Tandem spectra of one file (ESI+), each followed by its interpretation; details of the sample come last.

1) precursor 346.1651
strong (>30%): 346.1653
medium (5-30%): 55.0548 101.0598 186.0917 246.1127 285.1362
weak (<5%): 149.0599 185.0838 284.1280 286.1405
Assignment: Best ion formula, uncertain: C19H24NO5+. This scan alone may not settle the call. Confidence 0.73. Elutes at 54 s.
Fragment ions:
- 346.1653 C19H24NO5+ precursor
- 285.1362 C17H19NO3+•
- 284.1280 C17H18NO3+ (loss of C2H6O2)
- 246.1127 C14H16NO3+ (loss of C5H8O2)
- 186.0917 C12H12NO+ (loss of C7H12O4)
- 185.0838 C12H11NO+•
- 149.0599 C9H9O2+ (loss of C10H15NO3)
- 101.0598 C5H9O2+
- 55.0548 C4H7+

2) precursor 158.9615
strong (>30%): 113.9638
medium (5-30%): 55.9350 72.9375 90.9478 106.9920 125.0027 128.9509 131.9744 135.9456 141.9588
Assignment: Reads as inorganic or metal-containing ion. Confidence 0.80. Elutes at 55 s.

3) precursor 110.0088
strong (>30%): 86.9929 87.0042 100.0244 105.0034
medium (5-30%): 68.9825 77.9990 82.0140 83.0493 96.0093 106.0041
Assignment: Likely magnesium adduct ion: MgC3H4NO2+. Confidence 0.79. Elutes at 55 s.

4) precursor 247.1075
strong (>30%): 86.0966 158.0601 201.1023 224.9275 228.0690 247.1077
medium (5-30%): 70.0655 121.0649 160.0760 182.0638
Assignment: C13H15N2O3+; most likely C13H14N2O3 as [M+H]+. No structure assigned. Elutes at 56 s.

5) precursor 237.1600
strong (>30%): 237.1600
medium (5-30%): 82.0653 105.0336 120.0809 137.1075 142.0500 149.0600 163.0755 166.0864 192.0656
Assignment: Best ion formula, uncertain: C13H21N2O2+. Confidence 0.65. Elutes at 58 s.
Fragment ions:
- 237.1600 C13H21N2O2+ precursor
- 166.0864 C9H12NO2+ (loss of C4H9N)
- 163.0755 C10H11O2+ (loss of C3H10N2)
- 149.0600 C9H9O2+ (loss of C4H12N2)
- 137.1075 C8H13N2+ (loss of C5H8O2)
- 120.0809 C8H10N+ (loss of C5H11NO2)
- 105.0336 C7H5O+ (loss of C6H16N2O)
- 82.0653 C5H8N+ (loss of C8H13NO2)

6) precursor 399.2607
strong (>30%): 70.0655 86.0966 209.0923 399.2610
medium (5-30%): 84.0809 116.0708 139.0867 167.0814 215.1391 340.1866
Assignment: Best ion formula, uncertain: C19H35N4O5+. This spectrum alone may not be enough to confirm it. Confidence 0.67. Elutes at 59 s.
Fragment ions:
- 399.2610 C19H35N4O5+ precursor
- 340.1866 C16H26N3O5+ (loss of C3H9N)
- 215.1391 C10H19N2O3+ (loss of C9H16N2O2)
- 209.0923 C10H13N2O3+ (loss of C9H22N2O2)
- 167.0814 C8H11N2O2+
- 139.0867 C7H11N2O+
- 116.0708 C5H10NO2+
- 86.0966 C5H12N+
- 84.0809 C5H10N+
- 70.0655 C4H8N+

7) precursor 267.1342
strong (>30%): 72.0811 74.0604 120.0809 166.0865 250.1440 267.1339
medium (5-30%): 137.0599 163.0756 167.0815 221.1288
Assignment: Likely H-Thr-Phe-OH, CC(O)C(N)C(=O)NC(Cc1ccccc1)C(=O)O or a close isomer (C13H18N2O4, [M+H]+). Confidence 0.79. Elutes at 60 s.
Ranked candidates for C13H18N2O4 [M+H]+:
- H-Thr-Phe-OH, CC(O)C(N)C(=O)NC(Cc1ccccc1)C(=O)O 79%
- not listed 21%
Fragment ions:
- 267.1339 C13H19N2O4+ precursor
- 221.1288 C12H17N2O2+ (loss of CH2O2)
- 167.0815 C8H11N2O2+ (loss of C5H8O2)
- 166.0865 C9H12NO2+ (loss of C4H7NO2)
- 163.0756 C10H11O2+ (loss of C3H8N2O2)
- 137.0599 C8H9O2+ (loss of C5H10N2O2)
- 120.0809 C8H10N+ (loss of C5H9NO4)
- 74.0604 C3H8NO+ (loss of C10H11NO3)
- 72.0811 C4H10N+ (loss of C9H9NO4)

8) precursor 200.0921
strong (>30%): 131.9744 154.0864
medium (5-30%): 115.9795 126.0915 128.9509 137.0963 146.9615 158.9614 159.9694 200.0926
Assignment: Composition C9H14NO4+; not identified further. Elutes at 61 s.

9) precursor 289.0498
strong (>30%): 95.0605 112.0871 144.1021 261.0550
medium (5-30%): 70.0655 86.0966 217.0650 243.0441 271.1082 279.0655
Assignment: Best ion formula, uncertain: C10H13N2O6S+. This scan alone may not settle the call. Confidence 0.58. Elutes at 61 s.
Ranked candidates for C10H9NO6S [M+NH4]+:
- O=C(O)Cc1c[nH]c2ccc(OS(=O)(=O)O)cc12 32%
- not listed 68%
Fragment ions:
- 261.0550 C9H13N2O5S+ (loss of CO)
- 243.0441 C9H11N2O4S+ (loss of CH2O2)
- 217.0650 C8H13N2O3S+ (loss of C2O3)
- 95.0605 C5H7N2+ (loss of C5H6O6S)
- 70.0655 C4H8N+

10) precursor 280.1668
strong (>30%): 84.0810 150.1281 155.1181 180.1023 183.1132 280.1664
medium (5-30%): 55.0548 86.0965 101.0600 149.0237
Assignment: Low-mass fragments fit 155.1181 C8H15N2O+, 150.1281 C10H16N+, 101.0600 C5H9O2+, 86.0965 C5H12N+, 84.0810 C5H10N+, 55.0548 C4H7+. Commonly read as 86.0965 (leucine or isoleucine immonium), 84.0810 (lysine or pipecolate immonium), though other structures fit. Formula: undetermined. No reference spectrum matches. Elutes at 61 s.

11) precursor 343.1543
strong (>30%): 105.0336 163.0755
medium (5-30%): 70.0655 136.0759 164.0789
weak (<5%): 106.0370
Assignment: [M+H]+ of C20H22O5; best candidate, uncertain: Di(propylene glycol) dibenzoate, CC(COCC(C)OC(=O)c1ccccc1)OC(=O)c1ccccc1. Confidence 0.60. Elutes at 61 s.
Ranked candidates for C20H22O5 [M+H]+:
- Di(propylene glycol) dibenzoate, CC(COCC(C)OC(=O)c1ccccc1)OC(=O)c1ccccc1 60%
- 2-(2-benzoyloxypropoxy)propyl benzoate, CC(COC(=O)c1ccccc1)OCC(C)OC(=O)c1ccccc1 11%
- 3-(3-benzoyloxypropoxy)propyl benzoate, O=C(OCCCOCCCOC(=O)c1ccccc1)c1ccccc1 10%
- 2-(1-benzoyloxypropan-2-yloxy)propyl benzoate, CC(COC(=O)c1ccccc1)OC(C)COC(=O)c1ccccc1 9%
- not listed 10%
Fragment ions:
- 163.0755 C10H11O2+ (loss of C10H12O3)
- 105.0336 C7H5O+

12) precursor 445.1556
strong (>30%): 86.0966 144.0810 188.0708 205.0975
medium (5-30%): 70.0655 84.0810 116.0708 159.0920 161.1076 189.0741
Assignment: Low-mass fragments fit 161.1076 C10H13N2+, 159.0920 C10H11N2+, 144.0810 C10H10N+, 116.0708 C5H10NO2+, 86.0966 C5H12N+, 84.0810 C5H10N+, 70.0655 C4H8N+. Commonly read as 86.0966 (leucine or isoleucine immonium), 70.0655 (proline immonium), though other structures fit. Tentative formulas, best first: C29H21N2O3+ (score 0.20, explains 86%). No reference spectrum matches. Elutes at 62 s.

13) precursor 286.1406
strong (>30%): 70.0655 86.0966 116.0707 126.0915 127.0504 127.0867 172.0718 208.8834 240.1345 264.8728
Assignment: C12H20N3O5+; most likely C12H19N3O5 as [M+H]+. No structure assigned. This scan alone may not settle the call. Confidence 0.76. Elutes at 62 s.
Ranked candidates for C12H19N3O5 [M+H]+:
- CC(C)CC1NC(=O)C(CC(=O)NCC(=O)O)NC1=O (in silico) 11%
- not listed 89%
Fragment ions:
- 240.1345 C11H18N3O3+ (loss of CH2O2)
- 172.0718 C6H10N3O3+ (loss of C6H10O2)
- 127.0867 C6H11N2O+ (loss of C6H9NO4)
- 127.0504 C5H7N2O2+ (loss of C7H13NO3)
- 126.0915 C7H12NO+ (loss of C5H8N2O4)
- 116.0707 C5H10NO2+ (loss of C7H10N2O3)
- 86.0966 C5H12N+
- 70.0655 C4H8N+

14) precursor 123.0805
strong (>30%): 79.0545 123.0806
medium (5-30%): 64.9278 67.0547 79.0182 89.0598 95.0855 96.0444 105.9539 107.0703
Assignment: Composition C8H11O+; not identified further. May be an in-source fragment. Elutes at 62 s.

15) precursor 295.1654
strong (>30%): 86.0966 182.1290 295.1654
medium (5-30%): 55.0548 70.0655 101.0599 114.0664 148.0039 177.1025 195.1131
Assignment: [M+H]+ of C15H22N2O4; a weak lead is H-Leu-Tyr-OH, CC(C)CC(N)C(=O)NC(Cc1ccc(O)cc1)C(=O)O or something close to it. Confidence 0.60. Elutes at 63 s.
Fragment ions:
- 295.1654 C15H23N2O4+ precursor
- 195.1131 C10H15N2O2+ (loss of C5H8O2)
- 177.1025 C10H13N2O+ (loss of C5H10O3)
- 101.0599 C5H9O2+ (loss of C10H14N2O2)
- 86.0966 C5H12N+
- 70.0655 C4H8N+
- 55.0548 C4H7+

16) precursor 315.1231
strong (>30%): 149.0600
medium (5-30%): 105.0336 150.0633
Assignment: Likely Diethylene glycol dibenzoate, O=C(OCCOCCOC(=O)c1ccccc1)c1ccccc1 (C18H18O5, [M+H]+). Confidence 0.84. Elutes at 64 s.
Ranked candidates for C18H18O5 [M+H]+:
- Diethylene glycol dibenzoate, O=C(OCCOCCOC(=O)c1ccccc1)c1ccccc1 84%
- not listed 16%
Fragment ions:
- 149.0600 C9H9O2+ (*CCOC(=O)c1ccccc1)
- 105.0336 C7H5O+ benzoyl

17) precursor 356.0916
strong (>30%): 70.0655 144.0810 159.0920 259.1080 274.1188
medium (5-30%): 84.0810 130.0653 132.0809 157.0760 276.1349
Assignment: C14H18N3O6S+; most likely C14H17N3O6S as [M+H]+. No structure assigned. Confidence 0.82. Elutes at 65 s.
Ranked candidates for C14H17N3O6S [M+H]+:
- NC(Cc1c[nH]c2ccccc12)C(=O)NC(CS(=O)(=O)O)C(=O)O (in silico) 17%
- not listed 83%
Fragment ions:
- 276.1349 C14H18N3O3+ (loss of SO3)
- 274.1188 C14H16N3O3+ (loss of H2O3S)
- 259.1080 C14H15N2O3+ (loss of H3NO3S)
- 159.0920 C10H11N2+ (loss of C4H7NO6S)
- 157.0760 C10H9N2+ (loss of C4H9NO6S)
- 144.0810 C10H10N+
- 132.0809 C9H10N+
- 130.0653 C9H8N+
- 84.0810 C5H10N+
- 70.0655 C4H8N+

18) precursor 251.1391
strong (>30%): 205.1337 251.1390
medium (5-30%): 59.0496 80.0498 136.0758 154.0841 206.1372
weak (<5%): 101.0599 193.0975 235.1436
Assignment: Composition C13H19N2O3+; not identified further. This scan alone may not settle the call. Confidence 0.95. Elutes at 66 s.
Fragment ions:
- 251.1390 C13H19N2O3+ precursor
- 205.1337 C12H17N2O+ (loss of CH2O2)
- 193.0975 C10H13N2O2+ (loss of C3H6O)
- 136.0758 C8H10NO+ (loss of C5H9NO2)
- 101.0599 C5H9O2+ (loss of C8H10N2O)
- 80.0498 C5H6N+ (loss of C8H13NO3)
- 59.0496 C3H7O+ (loss of C10H12N2O2)

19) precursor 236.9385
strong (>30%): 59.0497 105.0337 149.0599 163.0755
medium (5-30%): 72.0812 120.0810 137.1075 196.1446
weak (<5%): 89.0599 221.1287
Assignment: Reads as inorganic or metal-containing ion. This scan alone may not settle the call. Confidence 0.78. Elutes at 67 s.

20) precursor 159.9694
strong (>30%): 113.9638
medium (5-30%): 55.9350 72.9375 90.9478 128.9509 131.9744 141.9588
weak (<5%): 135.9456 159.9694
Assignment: Reads as inorganic or metal-containing ion. Confidence 0.80. Elutes at 68 s.

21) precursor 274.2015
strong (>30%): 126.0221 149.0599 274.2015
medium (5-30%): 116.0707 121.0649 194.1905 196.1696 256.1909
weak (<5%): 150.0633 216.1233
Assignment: C14H28NO4+; most likely C14H27NO4 as [M+H]+. No structure assigned. Confidence 0.80. Elutes at 68 s.
Ranked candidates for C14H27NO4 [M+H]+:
- CC1NC(CCCCCC(O)CC(=O)O)CCC1O (in silico) 12%
- CCCC(O)CC1CCCC(CC(O)CC(=O)O)N1 (in silico) 3%
- not listed 85%
Fragment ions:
- 274.2015 C14H28NO4+ precursor
- 256.1909 C14H26NO3+ (loss of H2O)
- 216.1233 C10H18NO4+ (loss of C4H10)
- 196.1696 C12H22NO+ (loss of C2H6O3)
- 194.1905 C13H24N+ (loss of CH4O4)
- 149.0599 C9H9O2+ (loss of C5H19NO2)
- 121.0649 C8H9O+ (loss of C6H19NO3)
- 116.0707 C5H10NO2+ (loss of C9H18O2)

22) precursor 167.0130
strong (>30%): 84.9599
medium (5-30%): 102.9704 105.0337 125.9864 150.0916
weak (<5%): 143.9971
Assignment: Reads as inorganic or metal-containing ion. Confidence 0.80. Elutes at 70 s.

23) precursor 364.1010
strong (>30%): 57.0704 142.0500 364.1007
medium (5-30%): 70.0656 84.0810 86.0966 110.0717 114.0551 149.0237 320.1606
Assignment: Low-mass fragments fit 142.0500 C6H8NO3+, 114.0551 C5H8NO2+, 110.0717 C5H8N3+, 86.0966 C5H12N+, 84.0810 C5H10N+, 70.0656 C4H8N+, 57.0704 C4H9+. Commonly read as 110.0717 (histidine immonium), 86.0966 (leucine or isoleucine immonium), 84.0810 (lysine or pipecolate immonium), though other structures fit. Formula: undetermined. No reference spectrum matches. Elutes at 71 s.

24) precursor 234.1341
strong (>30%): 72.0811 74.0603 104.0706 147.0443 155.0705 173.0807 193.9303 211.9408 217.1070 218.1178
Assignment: C10H20NO5+; most likely C10H19NO5 as [M+H]+. No structure assigned. Confidence 0.72. Elutes at 73 s.
Fragment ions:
- 217.1070 C10H17O5+ (loss of NH3)
- 173.0807 C8H13O4+ (loss of C2H7NO)
- 155.0705 C8H11O3+ (loss of C2H9NO2)
- 104.0706 C4H10NO2+ (loss of C6H10O3)
- 74.0603 C3H8NO+ (loss of C7H12O4)
- 72.0811 C4H10N+ (loss of C6H10O5)

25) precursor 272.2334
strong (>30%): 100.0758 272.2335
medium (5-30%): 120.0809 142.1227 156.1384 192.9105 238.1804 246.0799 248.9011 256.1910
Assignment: C14H30N3O2+; most likely C14H29N3O2 as [M+H]+. No structure assigned. This scan alone may not settle the call. Confidence 0.82. Elutes at 73 s.
Fragment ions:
- 272.2335 C14H30N3O2+ precursor
- 156.1384 C9H18NO+ (loss of C5H12N2O)
- 142.1227 C8H16NO+ (loss of C6H14N2O)
- 120.0809 C8H10N+ (loss of C6H20N2O2)
- 100.0758 C5H10NO+ (loss of C9H20N2O)

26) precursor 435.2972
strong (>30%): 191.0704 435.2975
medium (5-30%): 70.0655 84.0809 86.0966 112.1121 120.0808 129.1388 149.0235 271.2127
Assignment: Low-mass fragments fit 129.1388 C7H17N2+, 120.0808 C8H10N+, 112.1121 C7H14N+, 86.0966 C5H12N+, 84.0809 C5H10N+, 70.0655 C4H8N+. Commonly read as 120.0808 (phenylalanine immonium), 86.0966 (leucine or isoleucine immonium), 84.0809 (lysine or pipecolate immonium), though other structures fit. Tentative formulas, best first: C23H39N4O4+ (score 0.49, explains 85%). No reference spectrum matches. Elutes at 74 s.

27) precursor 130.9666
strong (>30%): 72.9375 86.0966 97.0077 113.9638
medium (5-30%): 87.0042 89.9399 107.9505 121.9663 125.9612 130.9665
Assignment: Likely iron adduct ion: FeC2H5NO2+. Confidence 0.97. Elutes at 74 s.

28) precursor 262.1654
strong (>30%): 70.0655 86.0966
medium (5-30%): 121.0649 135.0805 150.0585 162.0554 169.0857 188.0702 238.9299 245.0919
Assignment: C12H24NO5+; most likely C12H23NO5 as [M+H]+. No structure assigned. This scan alone may not settle the call. Confidence 0.85. Elutes at 76 s.
Ranked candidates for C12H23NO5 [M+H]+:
- CC(C)CC(NC(=O)C(O)C(C)(C)CO)C(=O)O 10%
- CCC(C)C(NC(=O)C(O)C(C)(C)CO)C(=O)O (in silico) 3%
- not listed 87%
Fragment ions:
- 169.0857 C9H13O3+ (loss of C3H11NO2)
- 135.0805 C9H11O+ (loss of C3H13NO4)
- 121.0649 C8H9O+ (loss of C4H15NO4)
- 86.0966 C5H12N+ (loss of C7H12O5)
- 70.0655 C4H8N+ (loss of C8H16O5)

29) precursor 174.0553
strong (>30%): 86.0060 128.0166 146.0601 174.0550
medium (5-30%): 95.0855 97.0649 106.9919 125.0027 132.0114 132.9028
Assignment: C10H8NO2+; most likely C10H7NO2 as [M+H]+. No structure assigned. Elutes at 76 s.

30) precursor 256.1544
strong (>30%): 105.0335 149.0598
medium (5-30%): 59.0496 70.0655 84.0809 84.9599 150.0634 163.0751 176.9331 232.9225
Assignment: C13H22NO4+; most likely C13H18O4 as [M+NH4]+. No structure assigned. Elutes at 77 s.

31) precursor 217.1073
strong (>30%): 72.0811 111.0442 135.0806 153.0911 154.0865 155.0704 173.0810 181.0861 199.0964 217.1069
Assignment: Neutral losses: H2O to 199.0964, 2 H2O to 181.0861, CH2O2 + H2O to 153.0911. Low-mass fragments fit 173.0810 C8H13O4+, 155.0704 C8H11O3+, 154.0865 C8H12NO2+, 153.0911 C9H13O2+, 111.0442 C6H7O2+, 72.0811 C4H10N+. Formula: undetermined. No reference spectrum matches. Elutes at 78 s.

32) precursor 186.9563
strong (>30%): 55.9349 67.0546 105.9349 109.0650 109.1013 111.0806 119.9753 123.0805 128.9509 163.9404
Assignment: Reads as inorganic or metal-containing ion. Confidence 0.80. Elutes at 78 s.

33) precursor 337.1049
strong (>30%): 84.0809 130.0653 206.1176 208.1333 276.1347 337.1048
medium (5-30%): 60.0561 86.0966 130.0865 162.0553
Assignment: Low-mass fragments fit 130.0865 C6H12NO2+, 130.0653 C9H8N+, 86.0966 C5H12N+, 84.0809 C5H10N+. Commonly read as 130.0653 (indole methylene), 86.0966 (leucine or isoleucine immonium), 84.0809 (lysine or pipecolate immonium), though other structures fit. Formula: undetermined. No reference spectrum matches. Elutes at 78 s.

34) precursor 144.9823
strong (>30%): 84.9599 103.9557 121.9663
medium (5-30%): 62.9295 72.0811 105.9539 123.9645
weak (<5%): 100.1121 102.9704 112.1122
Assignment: Reads as inorganic or metal-containing ion. Confidence 0.80. Elutes at 79 s.

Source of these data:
Source: Mus musculus
Acquired on: Q Exactive
Material: feces
Method: C18 positive mode DDA Q Exactive
Title: Maternal Infant Mouse Antibiotics
